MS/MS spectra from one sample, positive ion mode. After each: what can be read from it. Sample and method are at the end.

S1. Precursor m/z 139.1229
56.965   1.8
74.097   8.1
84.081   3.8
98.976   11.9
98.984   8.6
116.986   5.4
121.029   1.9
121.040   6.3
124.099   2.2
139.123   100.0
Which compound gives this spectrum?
Tentative composition C8H15N2+. This spectrum alone may not be enough to confirm it. It comes off at 10.1 min.

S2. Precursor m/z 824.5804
81.071   4.9 C6H9+
86.097   43.4 C5H12N+
125.000   10.1 C2H6O4P+
146.982   29.7
184.073   100.0 C5H15NO4P+
641.512   35.0 C34H74O8P+
642.519   5.5
756.552   6.1
765.506   10.9
824.577   35.9 precursor
Best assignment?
Likely the lipid PC 38:5;O (C46H82NO9P, [M+H]+). This scan alone may not settle the call. Confidence 0.88. It comes off at 10.1 min.

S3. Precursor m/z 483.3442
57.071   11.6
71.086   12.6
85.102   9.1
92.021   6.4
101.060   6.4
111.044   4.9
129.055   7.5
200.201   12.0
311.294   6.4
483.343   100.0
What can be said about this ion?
Fragments with one fitting formula: 129.055 C6H9O3+, 111.044 C6H7O2+, 101.060 C5H9O2+, 85.102 C6H13+, 71.086 C5H11+. No formula scored well. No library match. It comes off at 10.1 min.

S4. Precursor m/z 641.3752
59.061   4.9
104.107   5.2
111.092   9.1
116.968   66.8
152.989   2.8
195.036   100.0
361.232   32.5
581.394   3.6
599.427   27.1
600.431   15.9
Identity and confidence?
Fragments with one fitting formula: 111.092 C6H11N2+, 104.107 C5H14NO+. No formula scored well. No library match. It comes off at 10.1 min.

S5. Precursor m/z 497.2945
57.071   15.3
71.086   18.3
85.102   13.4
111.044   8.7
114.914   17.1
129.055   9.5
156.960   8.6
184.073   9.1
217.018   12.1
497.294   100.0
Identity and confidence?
Fragments with one fitting formula: 129.055 C6H9O3+, 111.044 C6H7O2+, 85.102 C6H13+, 71.086 C5H11+. No formula scored well. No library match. It comes off at 10.1 min.

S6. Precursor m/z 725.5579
60.081   3.3
86.097   16.6 C5H12N+
92.022   2.0
116.968   5.8
125.000   8.3 C2H6O4P+
184.073   100.0 C5H15NO4P+
185.077   2.1
195.036   10.4
531.284   2.3
725.567   4.5 precursor
Best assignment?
Likely the lipid SM 36:4;O2 (C41H77N2O6P, [M+H]+). Confidence 0.90. It comes off at 10.1 min.

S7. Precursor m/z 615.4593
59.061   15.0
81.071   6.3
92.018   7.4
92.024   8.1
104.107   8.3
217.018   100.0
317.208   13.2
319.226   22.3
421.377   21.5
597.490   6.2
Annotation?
Tentative composition C36H64NaO6+. This spectrum alone may not be enough to confirm it. It comes off at 10.1 min.

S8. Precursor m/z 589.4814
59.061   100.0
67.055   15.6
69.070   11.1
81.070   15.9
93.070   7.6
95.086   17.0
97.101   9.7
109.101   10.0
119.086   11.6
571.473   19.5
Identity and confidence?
Tentative composition C37H65O5+. This scan alone may not settle the call. It comes off at 10.1 min.

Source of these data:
Source: Homo sapiens
Instrument: Q-Exactive MS
Study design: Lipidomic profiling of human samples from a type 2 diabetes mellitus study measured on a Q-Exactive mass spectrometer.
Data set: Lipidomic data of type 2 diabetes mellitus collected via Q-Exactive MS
